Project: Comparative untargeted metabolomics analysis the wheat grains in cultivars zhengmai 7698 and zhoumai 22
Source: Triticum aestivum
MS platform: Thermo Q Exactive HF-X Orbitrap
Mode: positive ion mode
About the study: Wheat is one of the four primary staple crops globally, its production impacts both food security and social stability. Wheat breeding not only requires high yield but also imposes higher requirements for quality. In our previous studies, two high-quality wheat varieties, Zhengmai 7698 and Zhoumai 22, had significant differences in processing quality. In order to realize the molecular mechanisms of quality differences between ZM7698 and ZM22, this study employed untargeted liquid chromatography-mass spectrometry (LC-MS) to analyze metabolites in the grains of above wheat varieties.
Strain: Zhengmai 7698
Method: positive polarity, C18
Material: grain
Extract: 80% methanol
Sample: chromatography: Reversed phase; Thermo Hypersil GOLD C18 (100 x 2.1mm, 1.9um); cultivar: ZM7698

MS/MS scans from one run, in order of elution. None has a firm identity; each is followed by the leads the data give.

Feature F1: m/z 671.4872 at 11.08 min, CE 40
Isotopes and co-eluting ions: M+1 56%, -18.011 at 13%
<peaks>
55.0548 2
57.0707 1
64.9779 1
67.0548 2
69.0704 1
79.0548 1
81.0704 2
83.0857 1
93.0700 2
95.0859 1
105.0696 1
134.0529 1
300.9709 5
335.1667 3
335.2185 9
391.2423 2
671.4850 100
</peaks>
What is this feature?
Best ion formula, uncertain: C39H68NaO7+. A better scan would help confirm this.

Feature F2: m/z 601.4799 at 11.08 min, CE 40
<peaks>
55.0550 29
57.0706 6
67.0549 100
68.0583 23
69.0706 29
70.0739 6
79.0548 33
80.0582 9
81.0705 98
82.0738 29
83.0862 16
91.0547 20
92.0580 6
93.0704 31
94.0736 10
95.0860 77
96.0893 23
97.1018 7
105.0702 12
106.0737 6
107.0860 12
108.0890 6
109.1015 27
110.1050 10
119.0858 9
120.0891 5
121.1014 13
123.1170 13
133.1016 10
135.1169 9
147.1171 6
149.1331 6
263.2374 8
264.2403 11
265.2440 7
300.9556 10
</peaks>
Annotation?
Best ion formula, uncertain: C36H66NaO5+. The spectrum may be mixed.
Assigned peaks: 55.0550 C4H7+; 57.0706 C4H9+; 67.0549 C5H7+; 69.0706 C5H9+; 79.0548 C6H7+; 81.0705 C6H9+; 83.0862 C6H11+; 91.0547 C7H7+; 93.0704 C7H9+; 95.0860 C7H11+; 97.1018 C7H13+; 105.0702 C8H9+; 107.0860 C8H11+; 109.1015 C8H13+; 119.0858 C9H11+; 121.1014 C9H13+; 123.1170 C9H15+; 133.1016 C10H13+; 135.1169 C10H15+; 147.1171 C11H15+; 149.1331 C11H17+; 263.2374 C18H31O+

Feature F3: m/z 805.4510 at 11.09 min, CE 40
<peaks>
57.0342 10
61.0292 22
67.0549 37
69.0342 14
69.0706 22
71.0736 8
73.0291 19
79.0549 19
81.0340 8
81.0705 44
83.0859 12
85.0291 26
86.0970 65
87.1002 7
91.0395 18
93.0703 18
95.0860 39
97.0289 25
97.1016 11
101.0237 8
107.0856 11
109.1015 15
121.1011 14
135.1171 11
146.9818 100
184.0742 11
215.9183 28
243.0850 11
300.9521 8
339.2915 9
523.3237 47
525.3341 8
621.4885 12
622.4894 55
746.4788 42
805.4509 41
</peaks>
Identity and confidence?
Low-mass fragments fit 135.1171 C10H15+, 121.1011 C9H13+, 109.1015 C8H13+, 107.0856 C8H11+, 101.0237 C4H5O3+, 97.1016 C7H13+, 97.0289 C5H5O2+, 95.0860 C7H11+, 93.0703 C7H9+, 91.0395 C3H7O3+, 86.0970 C5H12N+, 85.0291 C4H5O2+, 83.0859 C6H11+, 81.0705 C6H9+, 81.0340 C5H5O+, 79.0549 C6H7+, 73.0291 C3H5O2+, 69.0706 C5H9+, 69.0342 C4H5O+, 67.0549 C5H7+, 61.0292 C2H5O2+, 57.0342 C3H5O+. The spectrum may be mixed.

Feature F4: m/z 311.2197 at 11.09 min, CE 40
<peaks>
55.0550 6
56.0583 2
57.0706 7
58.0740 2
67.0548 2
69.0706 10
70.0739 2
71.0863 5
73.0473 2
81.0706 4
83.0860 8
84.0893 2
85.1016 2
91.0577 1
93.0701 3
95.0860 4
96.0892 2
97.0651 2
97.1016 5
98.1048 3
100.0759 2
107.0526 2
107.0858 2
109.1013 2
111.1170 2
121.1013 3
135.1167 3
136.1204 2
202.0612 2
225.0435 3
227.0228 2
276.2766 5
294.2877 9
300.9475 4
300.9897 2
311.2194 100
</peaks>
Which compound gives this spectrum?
Best ion formula, uncertain: C16H32NaO4+. The spectrum may be mixed.
Assigned peaks: 55.0550 C4H7+; 57.0706 C4H9+; 67.0548 C5H7+; 69.0706 C5H9+; 71.0863 C5H11+; 81.0706 C6H9+; 83.0860 C6H11+; 85.1016 C6H13+; 93.0701 C7H9+; 95.0860 C7H11+; 97.0651 C6H9O+; 97.1016 C7H13+; 107.0858 C8H11+; 109.1013 C8H13+; 111.1170 C8H15+; 121.1013 C9H13+ loss of C7H19NaO4; 135.1167 C10H15+ loss of C6H17NaO4; 311.2194 precursor

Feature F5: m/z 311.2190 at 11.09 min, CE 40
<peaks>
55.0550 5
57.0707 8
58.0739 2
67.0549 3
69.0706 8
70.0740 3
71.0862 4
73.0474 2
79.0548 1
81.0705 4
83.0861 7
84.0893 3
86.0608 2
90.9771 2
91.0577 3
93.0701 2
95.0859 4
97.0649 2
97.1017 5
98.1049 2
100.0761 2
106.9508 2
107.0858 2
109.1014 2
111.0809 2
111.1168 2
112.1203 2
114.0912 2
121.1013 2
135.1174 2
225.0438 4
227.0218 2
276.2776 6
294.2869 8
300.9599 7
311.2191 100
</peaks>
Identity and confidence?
Best ion formula, uncertain: C16H32NaO4+. The spectrum may be mixed.
Assigned peaks: 55.0550 C4H7+; 57.0707 C4H9+; 67.0549 C5H7+; 69.0706 C5H9+; 71.0862 C5H11+; 79.0548 C6H7+; 81.0705 C6H9+; 83.0861 C6H11+; 93.0701 C7H9+; 95.0859 C7H11+; 97.0649 C6H9O+; 97.1017 C7H13+; 107.0858 C8H11+; 109.1014 C8H13+; 111.0809 C7H11O+; 111.1168 C8H15+; 121.1013 C9H13+ loss of C7H19NaO4; 135.1174 C10H15+ loss of C6H17NaO4; 311.2191 precursor

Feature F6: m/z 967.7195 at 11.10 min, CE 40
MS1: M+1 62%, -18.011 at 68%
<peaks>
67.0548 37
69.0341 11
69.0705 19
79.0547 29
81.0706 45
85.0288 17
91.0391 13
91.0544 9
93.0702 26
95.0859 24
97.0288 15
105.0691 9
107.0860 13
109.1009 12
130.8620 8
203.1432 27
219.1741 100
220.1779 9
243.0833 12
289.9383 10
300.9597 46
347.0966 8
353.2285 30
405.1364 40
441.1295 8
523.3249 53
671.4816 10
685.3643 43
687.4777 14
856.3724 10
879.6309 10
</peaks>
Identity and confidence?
Low-mass fragments fit 109.1009 C8H13+, 107.0860 C8H11+, 97.0288 C5H5O2+, 95.0859 C7H11+, 93.0702 C7H9+, 91.0544 C7H7+, 91.0391 C3H7O3+, 85.0288 C4H5O2+, 81.0706 C6H9+, 79.0547 C6H7+, 69.0705 C5H9+, 69.0341 C4H5O+, 67.0548 C5H7+.

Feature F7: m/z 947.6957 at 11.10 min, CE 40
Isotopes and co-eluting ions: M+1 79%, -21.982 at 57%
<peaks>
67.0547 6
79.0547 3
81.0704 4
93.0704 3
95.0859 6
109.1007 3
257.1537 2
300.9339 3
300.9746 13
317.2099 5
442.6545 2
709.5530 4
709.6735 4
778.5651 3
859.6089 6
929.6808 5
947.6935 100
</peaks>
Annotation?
Low-mass fragments fit 95.0859 C7H11+, 93.0704 C7H9+, 81.0704 C6H9+, 79.0547 C6H7+, 67.0547 C5H7+.

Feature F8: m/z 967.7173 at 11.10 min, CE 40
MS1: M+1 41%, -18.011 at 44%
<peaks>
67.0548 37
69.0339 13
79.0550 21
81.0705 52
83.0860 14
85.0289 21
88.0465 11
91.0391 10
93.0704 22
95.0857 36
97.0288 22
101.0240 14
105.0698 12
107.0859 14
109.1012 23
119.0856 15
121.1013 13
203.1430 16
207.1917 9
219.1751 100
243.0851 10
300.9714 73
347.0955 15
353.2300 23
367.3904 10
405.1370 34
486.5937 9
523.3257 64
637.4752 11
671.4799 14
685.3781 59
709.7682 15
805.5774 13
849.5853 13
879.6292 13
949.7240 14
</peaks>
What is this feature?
Low-mass fragments fit 121.1013 C9H13+, 119.0856 C9H11+, 109.1012 C8H13+, 107.0859 C8H11+, 105.0698 C8H9+, 101.0240 C4H5O3+, 97.0288 C5H5O2+, 95.0857 C7H11+, 93.0704 C7H9+, 91.0391 C3H7O3+, 85.0289 C4H5O2+, 83.0860 C6H11+, 81.0705 C6H9+, 79.0550 C6H7+, 69.0339 C4H5O+, 67.0548 C5H7+.

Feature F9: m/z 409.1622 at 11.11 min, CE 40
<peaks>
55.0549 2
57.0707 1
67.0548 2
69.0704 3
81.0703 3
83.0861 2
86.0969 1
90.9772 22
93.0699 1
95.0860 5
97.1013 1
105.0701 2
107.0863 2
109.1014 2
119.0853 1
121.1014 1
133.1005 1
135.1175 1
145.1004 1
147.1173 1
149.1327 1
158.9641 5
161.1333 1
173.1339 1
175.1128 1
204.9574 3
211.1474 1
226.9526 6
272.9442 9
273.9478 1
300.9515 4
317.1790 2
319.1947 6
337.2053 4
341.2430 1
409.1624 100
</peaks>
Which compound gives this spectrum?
Low-mass fragments fit 161.1333 C12H17+, 149.1327 C11H17+, 147.1173 C11H15+, 135.1175 C10H15+, 121.1014 C9H13+, 109.1014 C8H13+, 107.0863 C8H11+, 105.0701 C8H9+, 97.1013 C7H13+, 95.0860 C7H11+, 93.0699 C7H9+, 86.0969 C5H12N+, 83.0861 C6H11+, 81.0703 C6H9+, 69.0704 C5H9+, 67.0548 C5H7+, 55.0549 C4H7+. The spectrum may be mixed.

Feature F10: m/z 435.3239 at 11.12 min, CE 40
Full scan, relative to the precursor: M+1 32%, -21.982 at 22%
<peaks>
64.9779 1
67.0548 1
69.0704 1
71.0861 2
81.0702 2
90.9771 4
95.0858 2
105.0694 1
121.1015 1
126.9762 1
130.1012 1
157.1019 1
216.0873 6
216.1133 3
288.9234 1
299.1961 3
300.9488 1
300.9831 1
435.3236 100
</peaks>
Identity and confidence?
Low-mass fragments fit 157.1019 C12H13+, 121.1015 C9H13+, 95.0858 C7H11+, 81.0702 C6H9+, 71.0861 C5H11+, 69.0704 C5H9+, 67.0548 C5H7+.

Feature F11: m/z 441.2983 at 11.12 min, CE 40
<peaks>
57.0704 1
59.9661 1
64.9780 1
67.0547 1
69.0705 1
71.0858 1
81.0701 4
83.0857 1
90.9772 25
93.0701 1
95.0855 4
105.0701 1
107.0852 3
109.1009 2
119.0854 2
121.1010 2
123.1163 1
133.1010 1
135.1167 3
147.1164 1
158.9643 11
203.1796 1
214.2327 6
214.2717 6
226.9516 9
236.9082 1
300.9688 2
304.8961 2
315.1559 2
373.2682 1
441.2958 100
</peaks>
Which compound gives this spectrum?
Low-mass fragments fit 135.1167 C10H15+, 133.1010 C10H13+, 121.1010 C9H13+, 119.0854 C9H11+, 109.1009 C8H13+, 107.0852 C8H11+, 105.0701 C8H9+, 95.0855 C7H11+, 81.0701 C6H9+, 69.0705 C5H9+, 67.0547 C5H7+. The spectrum may be mixed.

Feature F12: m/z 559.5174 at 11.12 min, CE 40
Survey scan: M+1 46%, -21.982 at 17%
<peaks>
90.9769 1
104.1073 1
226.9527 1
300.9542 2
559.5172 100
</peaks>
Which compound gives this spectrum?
Likely inorganic or metal-containing ion.

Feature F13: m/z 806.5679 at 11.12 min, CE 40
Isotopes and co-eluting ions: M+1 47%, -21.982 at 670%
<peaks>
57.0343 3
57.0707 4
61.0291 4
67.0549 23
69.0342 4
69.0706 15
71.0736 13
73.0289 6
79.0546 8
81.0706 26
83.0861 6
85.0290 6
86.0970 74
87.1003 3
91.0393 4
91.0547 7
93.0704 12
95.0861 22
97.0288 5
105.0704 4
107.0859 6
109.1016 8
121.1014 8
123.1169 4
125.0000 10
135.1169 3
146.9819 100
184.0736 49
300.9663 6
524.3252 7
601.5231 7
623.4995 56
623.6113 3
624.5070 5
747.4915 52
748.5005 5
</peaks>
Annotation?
Ion C44H82NNaO8P+, likely [M+Na]+ of C44H82NO8P; structure open. Class: Glycerophospholipids.
Assigned peaks: 57.0707 C4H9+; 61.0291 C2H5O2+; 67.0549 C5H7+; 69.0706 C5H9+; 73.0289 C3H5O2+; 79.0546 C6H7+; 81.0706 C6H9+; 83.0861 C6H11+; 85.0290 C4H5O2+; 86.0970 C5H12N+; 91.0393 C3H7O3+; 91.0547 C7H7+; 93.0704 C7H9+; 95.0861 C7H11+; 97.0288 C5H5O2+; 107.0859 C8H11+; 109.1016 C8H13+; 121.1014 C9H13+; 146.9819 C2H5NaO4P+

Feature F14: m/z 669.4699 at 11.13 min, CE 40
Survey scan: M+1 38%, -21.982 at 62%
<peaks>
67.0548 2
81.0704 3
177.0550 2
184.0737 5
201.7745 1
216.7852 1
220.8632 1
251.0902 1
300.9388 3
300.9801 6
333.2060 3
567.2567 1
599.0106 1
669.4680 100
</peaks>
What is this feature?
Low-mass fragments fit 81.0704 C6H9+, 67.0548 C5H7+.

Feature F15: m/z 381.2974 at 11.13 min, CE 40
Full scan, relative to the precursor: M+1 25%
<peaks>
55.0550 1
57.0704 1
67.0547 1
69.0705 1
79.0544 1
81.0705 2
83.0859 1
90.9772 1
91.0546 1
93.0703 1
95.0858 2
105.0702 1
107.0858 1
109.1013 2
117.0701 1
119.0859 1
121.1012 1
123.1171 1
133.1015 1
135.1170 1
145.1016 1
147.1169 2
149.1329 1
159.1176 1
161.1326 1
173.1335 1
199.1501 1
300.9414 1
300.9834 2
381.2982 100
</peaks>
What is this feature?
Low-mass fragments fit 173.1335 C13H17+, 161.1326 C12H17+, 159.1176 C12H15+, 149.1329 C11H17+, 147.1169 C11H15+, 145.1016 C11H13+, 135.1170 C10H15+, 133.1015 C10H13+, 123.1171 C9H15+, 121.1012 C9H13+, 119.0859 C9H11+, 117.0701 C9H9+, 109.1013 C8H13+, 107.0858 C8H11+, 105.0702 C8H9+, 95.0858 C7H11+, 93.0703 C7H9+, 91.0546 C7H7+, 83.0859 C6H11+, 81.0705 C6H9+, 79.0544 C6H7+, 69.0705 C5H9+, 67.0547 C5H7+, 57.0704 C4H9+, 55.0550 C4H7+. Possible markers: 91.0546 (benzyl or tropylium). Formula candidates: C21H42NaO4+ 0.15. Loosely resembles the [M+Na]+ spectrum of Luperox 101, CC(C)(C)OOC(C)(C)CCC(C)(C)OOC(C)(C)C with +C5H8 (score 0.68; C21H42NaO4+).

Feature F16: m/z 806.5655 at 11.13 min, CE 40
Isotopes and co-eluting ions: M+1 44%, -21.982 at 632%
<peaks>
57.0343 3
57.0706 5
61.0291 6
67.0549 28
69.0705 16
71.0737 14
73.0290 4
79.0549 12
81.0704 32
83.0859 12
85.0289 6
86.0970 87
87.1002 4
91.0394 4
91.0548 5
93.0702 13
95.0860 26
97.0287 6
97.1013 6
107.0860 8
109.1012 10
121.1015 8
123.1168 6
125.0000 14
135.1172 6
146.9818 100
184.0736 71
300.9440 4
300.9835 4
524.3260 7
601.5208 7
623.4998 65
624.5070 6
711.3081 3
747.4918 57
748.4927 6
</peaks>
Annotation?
Ion C44H82NNaO8P+, likely [M+Na]+ of C44H82NO8P; structure open. Class: Glycerophospholipids.
Assigned peaks: 57.0706 C4H9+; 61.0291 C2H5O2+; 67.0549 C5H7+; 69.0705 C5H9+; 79.0549 C6H7+; 81.0704 C6H9+; 83.0859 C6H11+; 85.0289 C4H5O2+; 86.0970 C5H12N+; 91.0548 C7H7+; 93.0702 C7H9+; 95.0860 C7H11+; 97.0287 C5H5O2+; 97.1013 C7H13+; 107.0860 C8H11+; 109.1012 C8H13+; 121.1015 C9H13+; 123.1168 C9H15+; 135.1172 C10H15+; 146.9818 C2H5NaO4P+
